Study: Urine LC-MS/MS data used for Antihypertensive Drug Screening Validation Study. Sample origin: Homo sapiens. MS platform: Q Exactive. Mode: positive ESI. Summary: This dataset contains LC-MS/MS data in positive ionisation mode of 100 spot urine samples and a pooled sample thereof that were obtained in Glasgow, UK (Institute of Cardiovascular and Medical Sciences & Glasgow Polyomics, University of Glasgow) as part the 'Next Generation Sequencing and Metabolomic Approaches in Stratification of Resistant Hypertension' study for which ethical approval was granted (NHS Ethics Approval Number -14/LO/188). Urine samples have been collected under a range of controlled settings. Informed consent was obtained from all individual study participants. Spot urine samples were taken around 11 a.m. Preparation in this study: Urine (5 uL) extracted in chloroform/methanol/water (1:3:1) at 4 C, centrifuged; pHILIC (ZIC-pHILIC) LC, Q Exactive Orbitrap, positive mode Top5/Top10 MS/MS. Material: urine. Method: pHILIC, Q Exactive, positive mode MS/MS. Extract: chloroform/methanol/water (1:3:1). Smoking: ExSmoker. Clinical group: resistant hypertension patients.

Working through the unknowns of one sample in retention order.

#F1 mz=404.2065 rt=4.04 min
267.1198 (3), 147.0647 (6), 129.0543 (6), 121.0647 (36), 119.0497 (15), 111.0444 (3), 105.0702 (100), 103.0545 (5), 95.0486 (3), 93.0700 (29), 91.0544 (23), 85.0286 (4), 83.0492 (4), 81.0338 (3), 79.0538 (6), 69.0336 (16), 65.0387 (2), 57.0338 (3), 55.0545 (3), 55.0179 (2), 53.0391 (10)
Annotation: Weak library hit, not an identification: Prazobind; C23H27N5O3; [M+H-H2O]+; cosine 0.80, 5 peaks. Formula: undetermined. Low-mass fragments fit 129.0543 C6H9O3+, 121.0647 C8H9O+, 105.0702 C8H9+, 103.0545 C8H7+, 93.0700 C7H9+, 91.0544 C7H7+, 79.0538 C6H7+, 69.0336 C4H5O+, 53.0391 C4H5+.

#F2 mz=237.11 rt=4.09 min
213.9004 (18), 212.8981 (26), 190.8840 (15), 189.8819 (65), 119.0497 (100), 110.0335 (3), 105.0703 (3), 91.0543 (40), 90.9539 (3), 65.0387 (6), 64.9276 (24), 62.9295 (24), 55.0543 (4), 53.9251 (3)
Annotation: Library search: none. Formula: undetermined. Low-mass fragments fit 65.0387 C5H5+.

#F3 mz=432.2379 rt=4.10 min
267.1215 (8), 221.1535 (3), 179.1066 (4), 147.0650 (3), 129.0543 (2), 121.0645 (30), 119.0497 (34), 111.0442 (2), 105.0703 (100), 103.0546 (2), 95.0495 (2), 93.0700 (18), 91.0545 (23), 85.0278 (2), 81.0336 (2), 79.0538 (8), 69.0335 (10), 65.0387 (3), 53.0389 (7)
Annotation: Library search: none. Formula: undetermined. Low-mass fragments fit 121.0645 C8H9O+, 105.0703 C8H9+, 93.0700 C7H9+, 91.0545 C7H7+, 79.0538 C6H7+, 69.0335 C4H5O+, 53.0389 C4H5+.

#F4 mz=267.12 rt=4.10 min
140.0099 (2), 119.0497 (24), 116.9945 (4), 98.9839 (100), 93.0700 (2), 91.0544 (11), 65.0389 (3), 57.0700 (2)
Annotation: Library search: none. Formula: undetermined. Low-mass fragments fit 91.0544 C7H7+.

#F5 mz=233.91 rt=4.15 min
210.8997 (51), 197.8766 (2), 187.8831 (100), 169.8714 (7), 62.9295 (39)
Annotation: Likely inorganic or metal-containing ion.

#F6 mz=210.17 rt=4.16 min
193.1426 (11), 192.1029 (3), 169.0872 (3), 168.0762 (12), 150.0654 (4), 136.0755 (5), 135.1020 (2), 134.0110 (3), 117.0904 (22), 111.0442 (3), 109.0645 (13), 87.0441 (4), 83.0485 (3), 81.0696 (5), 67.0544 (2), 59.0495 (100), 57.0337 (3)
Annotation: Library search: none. Formula: undetermined.

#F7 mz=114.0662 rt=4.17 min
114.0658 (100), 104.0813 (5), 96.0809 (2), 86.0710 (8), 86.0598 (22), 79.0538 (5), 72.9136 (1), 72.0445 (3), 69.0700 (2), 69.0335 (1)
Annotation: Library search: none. Formula: undetermined. Low-mass fragments fit 86.0710 C3H8N3+, 86.0598 C4H8NO+, 72.0445 C3H6NO+, 69.0700 C5H9+, 69.0335 C4H5O+.

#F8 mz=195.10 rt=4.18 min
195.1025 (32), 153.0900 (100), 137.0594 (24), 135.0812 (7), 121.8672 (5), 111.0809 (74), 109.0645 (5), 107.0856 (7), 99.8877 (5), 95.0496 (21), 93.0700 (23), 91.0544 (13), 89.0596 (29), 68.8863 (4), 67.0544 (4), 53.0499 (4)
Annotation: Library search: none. Formula: undetermined. Low-mass fragments fit 111.0809 C7H11O+, 109.0645 C7H9O+, 107.0856 C8H11+, 95.0496 C6H7O+, 93.0700 C7H9+, 91.0544 C7H7+, 89.0596 C4H9O2+.

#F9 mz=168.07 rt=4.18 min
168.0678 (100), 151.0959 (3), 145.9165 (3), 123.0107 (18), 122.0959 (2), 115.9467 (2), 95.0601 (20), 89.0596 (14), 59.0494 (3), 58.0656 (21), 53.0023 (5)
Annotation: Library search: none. Formula: undetermined. Low-mass fragments fit 95.0601 C5H7N2+, 89.0596 C4H9O2+, 59.0494 C3H7O+, 58.0656 C3H8N+.

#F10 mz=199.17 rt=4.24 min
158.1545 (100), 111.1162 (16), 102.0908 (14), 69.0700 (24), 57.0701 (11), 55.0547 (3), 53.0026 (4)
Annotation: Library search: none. Formula: undetermined. Low-mass fragments fit 158.1545 C9H20NO+, 69.0700 C5H9+, 57.0701 C4H9+.

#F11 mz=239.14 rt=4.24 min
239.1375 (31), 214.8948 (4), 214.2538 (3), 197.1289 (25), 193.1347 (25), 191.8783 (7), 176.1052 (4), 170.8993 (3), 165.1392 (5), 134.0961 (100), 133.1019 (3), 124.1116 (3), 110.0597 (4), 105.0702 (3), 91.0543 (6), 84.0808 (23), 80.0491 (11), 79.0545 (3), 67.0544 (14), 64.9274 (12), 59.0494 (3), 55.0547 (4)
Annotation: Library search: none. Formula: undetermined. Low-mass fragments fit 134.0961 C9H12N+, 91.0543 C7H7+, 84.0808 C5H10N+, 80.0491 C5H6N+, 67.0544 C5H7+.

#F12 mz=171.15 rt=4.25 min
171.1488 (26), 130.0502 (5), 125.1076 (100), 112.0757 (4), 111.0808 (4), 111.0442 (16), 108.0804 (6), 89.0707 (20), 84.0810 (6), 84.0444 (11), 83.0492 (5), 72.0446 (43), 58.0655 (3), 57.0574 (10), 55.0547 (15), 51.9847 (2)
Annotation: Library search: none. Formula: undetermined. Low-mass fragments fit 125.1076 C7H13N2+, 89.0707 C3H9N2O+, 84.0810 C5H10N+, 84.0444 C4H6NO+, 72.0446 C3H6NO+, 55.0547 C4H7+.

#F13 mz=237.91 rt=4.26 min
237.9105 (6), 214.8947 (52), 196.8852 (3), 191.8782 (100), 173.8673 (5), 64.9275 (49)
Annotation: Likely inorganic or metal-containing ion.

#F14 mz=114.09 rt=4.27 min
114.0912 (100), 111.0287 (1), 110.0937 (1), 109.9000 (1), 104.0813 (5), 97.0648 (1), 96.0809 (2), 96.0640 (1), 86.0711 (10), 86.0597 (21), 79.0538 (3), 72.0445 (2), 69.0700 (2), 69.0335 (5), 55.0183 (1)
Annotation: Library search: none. Formula: undetermined. Low-mass fragments fit 96.0809 C6H10N+, 86.0711 C3H8N3+, 86.0597 C4H8NO+, 72.0445 C3H6NO+, 69.0700 C5H9+, 69.0335 C4H5O+.

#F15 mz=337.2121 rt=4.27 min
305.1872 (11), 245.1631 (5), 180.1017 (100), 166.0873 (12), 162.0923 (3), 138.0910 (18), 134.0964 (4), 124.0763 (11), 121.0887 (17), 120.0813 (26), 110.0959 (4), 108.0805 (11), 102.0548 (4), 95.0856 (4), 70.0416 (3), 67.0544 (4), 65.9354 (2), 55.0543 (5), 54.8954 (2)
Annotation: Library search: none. Formula: undetermined. Low-mass fragments fit 138.0910 C8H12NO+, 108.0805 C7H10N+, 55.0543 C4H7+.

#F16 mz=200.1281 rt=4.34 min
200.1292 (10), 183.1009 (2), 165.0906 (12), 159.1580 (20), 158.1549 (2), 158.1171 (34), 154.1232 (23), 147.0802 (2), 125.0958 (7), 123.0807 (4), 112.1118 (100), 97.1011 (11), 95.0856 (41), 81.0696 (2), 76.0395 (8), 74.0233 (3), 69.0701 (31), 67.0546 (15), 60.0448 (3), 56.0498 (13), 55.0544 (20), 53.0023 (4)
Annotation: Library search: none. Formula: undetermined. Low-mass fragments fit 125.0958 C8H13O+, 112.1118 C7H14N+, 97.1011 C7H13+, 95.0856 C7H11+, 76.0395 C2H6NO2+, 69.0701 C5H9+, 67.0546 C5H7+, 56.0498 C3H6N+, 55.0544 C4H7+.

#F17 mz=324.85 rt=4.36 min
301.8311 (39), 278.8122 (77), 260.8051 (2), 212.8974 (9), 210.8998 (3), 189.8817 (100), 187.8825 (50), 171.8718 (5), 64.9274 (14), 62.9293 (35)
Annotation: Likely inorganic or metal-containing ion.

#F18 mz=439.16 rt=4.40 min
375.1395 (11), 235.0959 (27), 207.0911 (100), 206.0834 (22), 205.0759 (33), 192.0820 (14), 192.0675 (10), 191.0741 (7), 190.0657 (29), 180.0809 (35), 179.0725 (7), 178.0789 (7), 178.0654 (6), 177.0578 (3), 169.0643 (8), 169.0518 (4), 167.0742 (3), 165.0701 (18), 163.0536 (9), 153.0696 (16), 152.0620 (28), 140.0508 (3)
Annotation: Reads as calcium adduct ion (CaC15H31N2O10+).

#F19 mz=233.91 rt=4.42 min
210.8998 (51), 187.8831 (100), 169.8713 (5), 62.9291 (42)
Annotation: Likely inorganic or metal-containing ion.

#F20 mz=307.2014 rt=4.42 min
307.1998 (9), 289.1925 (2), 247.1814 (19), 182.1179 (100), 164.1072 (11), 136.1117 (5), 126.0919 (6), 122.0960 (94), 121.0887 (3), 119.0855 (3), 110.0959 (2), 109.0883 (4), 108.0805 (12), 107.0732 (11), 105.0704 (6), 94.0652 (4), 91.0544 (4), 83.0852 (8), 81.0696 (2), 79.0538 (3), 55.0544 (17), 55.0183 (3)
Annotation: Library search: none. Formula: undetermined. Low-mass fragments fit 164.1072 C10H14NO+, 126.0919 C7H12NO+, 108.0805 C7H10N+, 83.0852 C6H11+, 55.0544 C4H7+.

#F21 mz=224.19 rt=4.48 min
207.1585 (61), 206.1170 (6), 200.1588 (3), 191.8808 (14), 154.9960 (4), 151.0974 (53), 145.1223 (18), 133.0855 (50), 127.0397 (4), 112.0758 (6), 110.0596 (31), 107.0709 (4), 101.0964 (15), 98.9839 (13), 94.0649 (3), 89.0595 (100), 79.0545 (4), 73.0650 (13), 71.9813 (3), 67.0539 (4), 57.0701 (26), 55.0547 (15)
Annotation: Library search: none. Formula: undetermined.

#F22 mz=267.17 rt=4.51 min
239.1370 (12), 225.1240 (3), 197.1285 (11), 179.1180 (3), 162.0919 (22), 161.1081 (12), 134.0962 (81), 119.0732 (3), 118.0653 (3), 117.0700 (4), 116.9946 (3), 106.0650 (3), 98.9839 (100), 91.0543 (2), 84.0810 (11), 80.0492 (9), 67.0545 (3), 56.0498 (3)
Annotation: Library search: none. Formula: undetermined. Low-mass fragments fit 134.0962 C9H12N+, 84.0810 C5H10N+, 80.0492 C5H6N+.
